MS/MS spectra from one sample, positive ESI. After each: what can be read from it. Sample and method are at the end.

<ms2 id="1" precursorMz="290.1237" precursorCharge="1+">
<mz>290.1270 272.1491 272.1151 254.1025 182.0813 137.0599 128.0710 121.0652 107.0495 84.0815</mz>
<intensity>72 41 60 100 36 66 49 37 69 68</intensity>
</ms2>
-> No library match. Tentative formulas, best first: C12H20NO7+ (score 0.95, explains 65%). If C12H20NO7+: fragments: 254.1025 C12H16NO5+, 182.0813 C9H12NO3+, 137.0599 C8H9O2+, 128.0710 C6H10NO2+, 121.0652 C8H9O+, 107.0495 C7H7O+, 84.0815 C5H10N+. Mass differences fit H2O to 272.1151, 2 H2O to 254.1025, C6H10O5 to 128.0710. Elutes at 2.9 min.

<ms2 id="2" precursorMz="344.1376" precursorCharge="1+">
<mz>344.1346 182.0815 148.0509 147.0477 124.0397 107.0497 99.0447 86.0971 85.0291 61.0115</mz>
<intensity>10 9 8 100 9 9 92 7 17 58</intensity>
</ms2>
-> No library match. No confident formula. Low-mass fragments fit 124.0397 C6H6NO2+, 107.0497 C7H7O+, 99.0447 C5H7O2+, 86.0971 C5H12N+, 85.0291 C4H5O2+. Elutes at 3.1 min.

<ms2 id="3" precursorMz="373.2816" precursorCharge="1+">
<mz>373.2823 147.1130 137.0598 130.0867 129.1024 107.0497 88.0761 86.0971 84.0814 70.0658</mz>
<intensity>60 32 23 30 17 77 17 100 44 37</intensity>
<assignment>"C18H37N4O4+ precursor" "C6H15N2O2+" "C8H9O2+" "C6H12NO2+" "C6H13N2O+" "C7H7O+" "C4H10NO+" "C5H12N+" "C5H10N+" "C4H8N+"</assignment>
</ms2>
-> Likely isoleucylisoleucyllysine, CCC(C)C(N)C(=O)NC(C(=O)NC(CCCCN)C(=O)O)C(C)CC or a close isomer (C18H36N4O4, [M+H]+). Estimated probability 0.75. Elutes at 3.1 min.
Ranked candidates for C18H36N4O4 [M+H]+: isoleucylisoleucyllysine, CCC(C)C(N)C(=O)NC(C(=O)NC(CCCCN)C(=O)O)C(C)CC 27%; leucylisoleucyllysine, CCC(C)C(NC(=O)C(N)CC(C)C)C(=O)NC(CCCCN)C(=O)O 11%; Ile-Lys-Ile, CCC(C)C(N)C(=O)NC(CCCCN)C(=O)NC(C(=O)O)C(C)CC 6%; isoleucylleucyllysine, CCC(C)C(N)C(=O)NC(CC(C)C)C(=O)NC(CCCCN)C(=O)O 5%; none of these 51%

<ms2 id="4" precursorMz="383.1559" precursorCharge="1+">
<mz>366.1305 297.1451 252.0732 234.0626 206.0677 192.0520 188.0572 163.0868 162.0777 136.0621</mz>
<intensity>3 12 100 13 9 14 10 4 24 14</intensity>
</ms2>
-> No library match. No confident formula. Low-mass fragments fit 162.0777 C7H8N5+, 136.0621 C5H6N5+. Elutes at 3.1 min.

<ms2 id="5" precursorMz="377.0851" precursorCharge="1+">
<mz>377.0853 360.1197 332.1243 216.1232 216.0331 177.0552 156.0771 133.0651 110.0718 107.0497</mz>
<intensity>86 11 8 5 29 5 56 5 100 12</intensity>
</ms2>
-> The ion is C13H22KO10+. This ion alone may not settle the call. Elutes at 3.1 min.

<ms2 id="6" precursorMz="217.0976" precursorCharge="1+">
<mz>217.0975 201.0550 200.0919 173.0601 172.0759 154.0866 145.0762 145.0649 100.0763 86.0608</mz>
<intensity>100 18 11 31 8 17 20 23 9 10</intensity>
<assignment>"C12H13N2O2+ precursor" "" "" "C11H9O2+ loss of CH4N2" "C11H10NO+ loss of CH3NO" "" "C9H9N2+ loss of C3H4O2" "C10H9O+ loss of C2H4N2O" "" "C4H8NO+"</assignment>
</ms2>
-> C12H13N2O2+; most likely C12H12N2O2 as [M+H]+. No structure assigned. Estimated probability 0.77. Elutes at 3.1 min.

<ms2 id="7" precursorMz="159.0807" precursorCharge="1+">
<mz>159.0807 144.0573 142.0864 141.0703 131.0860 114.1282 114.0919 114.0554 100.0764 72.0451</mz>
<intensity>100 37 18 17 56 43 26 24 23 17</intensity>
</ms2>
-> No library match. No confident formula. Mass differences fit H2O to 141.0703, CO to 131.0860. Low-mass fragments fit 141.0703 C11H9+, 131.0860 C10H11+. Elutes at 3.1 min.

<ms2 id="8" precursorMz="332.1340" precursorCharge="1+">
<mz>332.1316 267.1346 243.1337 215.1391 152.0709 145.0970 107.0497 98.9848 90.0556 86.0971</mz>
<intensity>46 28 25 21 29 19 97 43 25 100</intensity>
<assignment>"C14H22NO8+ precursor" "" "" "" "C8H10NO2+" "" "C7H7O+" "" "C3H8NO2+" "C5H12N+"</assignment>
</ms2>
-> Tentative composition C14H22NO8+. Estimated probability 0.65. Elutes at 3.4 min.

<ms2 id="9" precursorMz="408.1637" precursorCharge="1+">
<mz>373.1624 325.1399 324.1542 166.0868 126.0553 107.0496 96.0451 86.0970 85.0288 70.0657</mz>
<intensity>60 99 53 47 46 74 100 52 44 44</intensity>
<assignment>"" "" "" "C9H12NO2+" "C6H8NO2+" "C7H7O+" "C5H6NO+" "C5H12N+" "C4H5O2+" "C4H8N+"</assignment>
</ms2>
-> Tentative composition C18H27NNaO8+. This ion alone may not settle the call. Estimated probability 0.71. Elutes at 3.4 min.

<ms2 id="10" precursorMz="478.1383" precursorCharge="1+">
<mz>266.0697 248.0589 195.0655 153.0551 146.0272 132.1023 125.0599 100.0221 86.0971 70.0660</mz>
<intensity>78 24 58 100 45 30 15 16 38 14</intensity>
<assignment>"C9H16NO6S+" "C9H14NO5S+" "C10H11O4+" "C8H9O3+" "" "" "C7H9O2+" "" "" ""</assignment>
</ms2>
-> Tentative composition C19H28NO11S+. Estimated probability 0.70. Elutes at 3.5 min.

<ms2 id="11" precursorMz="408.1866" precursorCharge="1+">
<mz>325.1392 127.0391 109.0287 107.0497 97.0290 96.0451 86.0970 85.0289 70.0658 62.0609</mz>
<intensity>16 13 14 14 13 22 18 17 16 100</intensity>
<assignment>"" "C6H7O3+" "C6H5O2+" "C7H7O+" "C5H5O2+" "C5H6NO+" "C5H12N+" "C4H5O2+" "C4H8N+" "C2H8NO+"</assignment>
</ms2>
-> Tentative composition C17H30NO10+. Estimated probability 0.72. Elutes at 3.5 min.

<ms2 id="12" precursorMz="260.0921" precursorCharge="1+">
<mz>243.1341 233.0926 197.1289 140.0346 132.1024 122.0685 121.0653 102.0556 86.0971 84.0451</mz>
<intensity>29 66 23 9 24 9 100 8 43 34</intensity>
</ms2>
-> C14H14NO4+; most likely C14H13NO4 as [M+H]+. No structure assigned. Elutes at 3.6 min.

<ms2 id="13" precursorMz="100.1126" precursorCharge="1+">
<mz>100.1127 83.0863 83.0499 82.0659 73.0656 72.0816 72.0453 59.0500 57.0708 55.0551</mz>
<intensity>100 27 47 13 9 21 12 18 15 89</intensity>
<assignment>"C6H14N+ precursor" "C6H11+ loss of NH3" "" "" "" "C4H10N+ loss of C2H4" "" "" "C4H9+ loss of C2H5N" "C4H7+ loss of C2H7N"</assignment>
</ms2>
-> Tentatively Cyclohexylamine, NC1CCCCC1 (C6H13N, [M+H]+). Class: Organonitrogen compounds. Estimated probability 0.51. Elutes at 3.7 min.
Ranked candidates for C6H13N [M+H]+: Cyclohexylamine, NC1CCCCC1 51%; none of these 49%

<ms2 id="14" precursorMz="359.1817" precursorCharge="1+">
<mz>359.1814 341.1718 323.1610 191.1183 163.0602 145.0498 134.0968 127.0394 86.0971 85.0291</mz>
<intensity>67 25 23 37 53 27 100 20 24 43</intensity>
<assignment>"C16H27N2O7+ precursor" "C16H25N2O6+ loss of H2O" "C16H23N2O5+ loss of 2 H2O" "C11H15N2O+" "C6H11O5+" "C6H9O4+" "C9H12N+" "C6H7O3+" "C5H12N+" "C4H5O2+"</assignment>
</ms2>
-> C16H27N2O7+; most likely C16H26N2O7 as [M+H]+. No structure assigned. Estimated probability 0.87. Elutes at 3.7 min.

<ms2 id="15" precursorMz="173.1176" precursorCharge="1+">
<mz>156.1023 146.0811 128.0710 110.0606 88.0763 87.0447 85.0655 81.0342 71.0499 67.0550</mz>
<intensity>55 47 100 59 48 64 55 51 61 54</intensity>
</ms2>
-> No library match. No confident formula. Low-mass fragments fit 128.0710 C6H10NO2+, 87.0447 C4H7O2+, 85.0655 C5H9O+, 71.0499 C4H7O+, 67.0550 C5H7+. Elutes at 3.7 min.

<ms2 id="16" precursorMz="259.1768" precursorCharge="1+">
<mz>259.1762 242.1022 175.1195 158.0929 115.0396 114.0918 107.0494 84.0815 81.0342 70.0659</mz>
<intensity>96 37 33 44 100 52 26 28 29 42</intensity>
<assignment>"C11H23N4O3+ precursor" "" "C6H15N4O2+ loss of C5H8O" "C6H12N3O2+" "C5H7O3+" "C6H12NO+" "C7H7O+" "C5H10N+" "C5H5O+" "C4H8N+"</assignment>
</ms2>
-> Tentative composition C11H23N4O3+. The call may need more than this one scan. Estimated probability 0.56. Elutes at 3.8 min.

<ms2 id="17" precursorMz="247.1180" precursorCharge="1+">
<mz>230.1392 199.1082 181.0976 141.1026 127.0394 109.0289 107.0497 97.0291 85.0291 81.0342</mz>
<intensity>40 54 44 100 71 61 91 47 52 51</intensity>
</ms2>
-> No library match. No confident formula. Low-mass fragments fit 141.1026 C7H13N2O+, 127.0394 C6H7O3+, 97.0291 C5H5O2+, 85.0291 C4H5O2+, 81.0342 C5H5O+. Elutes at 3.8 min.

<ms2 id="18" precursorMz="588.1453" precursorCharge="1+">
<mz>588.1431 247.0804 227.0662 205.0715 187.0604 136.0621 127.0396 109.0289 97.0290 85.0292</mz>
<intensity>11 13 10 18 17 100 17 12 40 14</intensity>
<assignment>"C20H27N7O12P+ precursor" "" "" "" "" "C5H6N5+" "C6H7O3+" "C6H5O2+" "C5H5O2+" "C4H5O2+"</assignment>
</ms2>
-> Tentatively CC1(OP(=O)(O)OCC2OC(n3cnc4c(N)ncnc43)C(O)C2O)C(CO)OC(n2ccc(=O)[nH]c2=O)C1O or a related isomer (C20H26N7O12P, [M+H]+). Estimated probability 0.51. Elutes at 3.8 min.

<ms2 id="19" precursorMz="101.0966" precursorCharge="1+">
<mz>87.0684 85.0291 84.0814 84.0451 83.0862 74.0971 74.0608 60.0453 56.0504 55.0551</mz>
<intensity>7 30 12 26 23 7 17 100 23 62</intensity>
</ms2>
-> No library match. No confident formula. Mass differences fit H2O to 83.0862, C2H6O to 55.0551. Low-mass fragments fit 83.0862 C6H11+. Elutes at 3.9 min.

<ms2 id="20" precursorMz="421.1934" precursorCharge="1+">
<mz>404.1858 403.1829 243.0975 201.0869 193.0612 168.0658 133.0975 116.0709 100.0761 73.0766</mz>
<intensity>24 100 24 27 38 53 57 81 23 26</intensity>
<assignment>"" "C16H27N4O8+ loss of H2O" "" "C8H13N2O4+" "C9H9N2O3+" "C8H10NO3+" "C5H13N2O2+ (piece *NCCCN(O)C(C)=O)" "C5H10NO2+ (piece *CCCN(O)C(C)=O)" "C5H10NO+" "C3H9N2+"</assignment>
</ms2>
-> Likely Schizokinen, CC(=O)N(O)CCCNC(=O)CC(O)(CC(=O)NCCCN(O)C(C)=O)C(=O)O (C16H28N4O9, [M+H]+). Class: Fatty Acyls. Estimated probability 0.75. Elutes at 4.0 min.
Ranked candidates for C16H28N4O9 [M+H]+: Schizokinen, CC(=O)N(O)CCCNC(=O)CC(O)(CC(=O)NCCCN(O)C(C)=O)C(=O)O 75%; CC(=O)N(O)CCCNC(=O)CC(O)(CC(=O)O)C(=O)NCCCN(O)C(C)=O (in silico) 3%; none of these 22%

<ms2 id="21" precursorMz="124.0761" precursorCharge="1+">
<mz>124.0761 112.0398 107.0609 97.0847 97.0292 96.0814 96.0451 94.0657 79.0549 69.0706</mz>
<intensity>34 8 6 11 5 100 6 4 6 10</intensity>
<assignment>"C7H10NO+ precursor" "" "" "" "" "C6H10N+ loss of CO" "C5H6NO+ loss of C2H4" "C6H8N+ loss of CH2O" "C6H7+ loss of CH3NO" "C5H9+ loss of C2HNO"</assignment>
</ms2>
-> C7H10NO+; most likely C7H9NO as [M+H]+. No structure assigned. Estimated probability 0.83. Elutes at 4.0 min.

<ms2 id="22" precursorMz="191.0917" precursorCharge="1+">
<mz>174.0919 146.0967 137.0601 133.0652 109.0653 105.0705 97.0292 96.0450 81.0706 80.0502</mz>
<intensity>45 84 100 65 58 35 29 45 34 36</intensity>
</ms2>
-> Tentative composition C8H15O5+. Some main peaks are unassigned, so the spectrum may be mixed. Elutes at 4.0 min.

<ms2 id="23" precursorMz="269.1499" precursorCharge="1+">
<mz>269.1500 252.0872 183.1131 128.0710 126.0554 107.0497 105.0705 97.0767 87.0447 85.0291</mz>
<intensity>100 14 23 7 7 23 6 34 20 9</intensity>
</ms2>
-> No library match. Tentative formulas, best first: C13H21N2O4+ (score 0.56, explains 90%). The first would be C13H20N2O4 as [M+H]+. If C13H21N2O4+: fragment formulas: 183.1131 C9H15N2O2+, 128.0710 C6H10NO2+, 126.0554 C6H8NO2+, 107.0497 C7H7O+, 105.0705 C8H9+, 97.0767 C5H9N2+, 87.0447 C4H7O2+, 85.0291 C4H5O2+. Elutes at 4.0 min.

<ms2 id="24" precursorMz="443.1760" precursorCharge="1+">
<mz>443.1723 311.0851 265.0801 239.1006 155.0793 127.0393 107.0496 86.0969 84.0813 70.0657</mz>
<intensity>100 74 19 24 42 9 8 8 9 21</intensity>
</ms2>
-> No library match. No confident formula. Low-mass fragments fit 127.0393 C6H7O3+, 107.0496 C7H7O+, 86.0969 C5H12N+, 84.0813 C5H10N+, 70.0657 C4H8N+. Often a marker: 70.0657 (proline immonium); isomers are possible. Elutes at 4.4 min.

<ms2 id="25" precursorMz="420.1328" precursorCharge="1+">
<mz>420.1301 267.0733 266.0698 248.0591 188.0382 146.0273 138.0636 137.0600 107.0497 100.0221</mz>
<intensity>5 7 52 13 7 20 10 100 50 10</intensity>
<assignment>"C17H26NO9S+ precursor" "" "C9H16NO6S+" "C9H14NO5S+" "C7H10NO3S+" "C5H8NO2S+" "" "C8H9O2+" "C7H7O+" "C4H6NS+"</assignment>
</ms2>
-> C17H26NO9S+; most likely C17H25NO9S as [M+H]+. No structure assigned. Estimated probability 0.89. Elutes at 4.5 min.

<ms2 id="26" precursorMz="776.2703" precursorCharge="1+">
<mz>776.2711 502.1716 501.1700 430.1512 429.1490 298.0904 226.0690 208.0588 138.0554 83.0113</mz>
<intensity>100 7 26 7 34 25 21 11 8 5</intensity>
<assignment>"C30H47N3NaO19+ precursor" "" "C19H30N2NaO12+" "" "C16H26N2NaO10+" "C11H17NNaO7+" "C8H13NNaO5+" "C8H11NNaO4+" "C7H8NO2+" "C2H4NaO2+"</assignment>
</ms2>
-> Tentative composition C30H47N3NaO19+. Estimated probability 0.54. Elutes at 4.5 min.
Ranked candidates for C30H47N3O19 [M+Na]+: CC(=O)NC1C(OC2C3COC(O3)C(NC(C)=O)C2OC(C)C(=O)O)OC(CO)C(OC2OC(CO)C(O)C(OC(C)C(=O)O)C2NC(C)=O)C1O (in silico) 15%; none of these 85%

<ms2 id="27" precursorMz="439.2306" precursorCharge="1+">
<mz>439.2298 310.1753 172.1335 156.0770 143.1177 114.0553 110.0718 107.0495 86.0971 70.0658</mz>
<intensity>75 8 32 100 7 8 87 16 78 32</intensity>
<assignment>"C19H31N6O6+ precursor" "" "C9H18NO2+" "C6H10N3O2+" "C7H15N2O+" "C5H8NO2+" "C5H8N3+" "C7H7O+" "C5H12N+" "C4H8N+"</assignment>
</ms2>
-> C19H31N6O6+; most likely C19H30N6O6 as [M+H]+. No structure assigned. Estimated probability 0.81. Elutes at 4.7 min.
Ranked candidates for C19H30N6O6 [M+H]+: CCCCC(NC(C)=O)C(=O)NC(CCC(N)=O)C(=O)NC(Cc1cnc[nH]1)C(=O)O 18%; CCC(C)C(NC(=O)C(CCC(N)=O)NC(C)=O)C(=O)NC(Cc1cnc[nH]1)C(=O)O (in silico) 3%; none of these 79%

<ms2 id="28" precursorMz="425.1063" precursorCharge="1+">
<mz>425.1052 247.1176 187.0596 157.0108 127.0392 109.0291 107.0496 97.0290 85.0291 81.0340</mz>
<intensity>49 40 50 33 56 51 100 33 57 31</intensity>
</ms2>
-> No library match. No confident formula. Low-mass fragments fit 127.0392 C6H7O3+, 109.0291 C6H5O2+, 107.0496 C7H7O+, 97.0290 C5H5O2+, 85.0291 C4H5O2+, 81.0340 C5H5O+. Elutes at 4.8 min.

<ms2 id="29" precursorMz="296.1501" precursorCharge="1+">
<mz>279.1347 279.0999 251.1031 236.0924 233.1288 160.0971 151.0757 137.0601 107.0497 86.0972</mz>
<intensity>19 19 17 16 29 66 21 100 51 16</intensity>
<assignment>"" "" "" "C12H14NO4+ loss of C3H8O" "" "C7H14NO3+" "C9H11O2+" "C8H9O2+" "C7H7O+" "C5H12N+"</assignment>
</ms2>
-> Tentative composition C15H22NO5+. May be an in-source fragment. Estimated probability 0.67. Elutes at 4.9 min.

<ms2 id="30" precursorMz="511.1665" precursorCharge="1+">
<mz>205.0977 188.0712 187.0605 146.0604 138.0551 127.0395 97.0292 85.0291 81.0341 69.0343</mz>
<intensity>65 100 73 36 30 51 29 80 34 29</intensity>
<assignment>"" "" "C8H11O5+" "" "" "C6H7O3+" "C5H5O2+" "C4H5O2+" "C5H5O+" "C4H5O+"</assignment>
</ms2>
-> The ion is C20H31O15+. Estimated probability 0.93. Elutes at 5.0 min.

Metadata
Organism: Cyrtopodium glutiniferum
MS platform: Q Exactive Plus
Preparation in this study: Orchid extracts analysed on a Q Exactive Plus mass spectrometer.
Study: Cyrtopodium glutiniferum Atlantic Forest
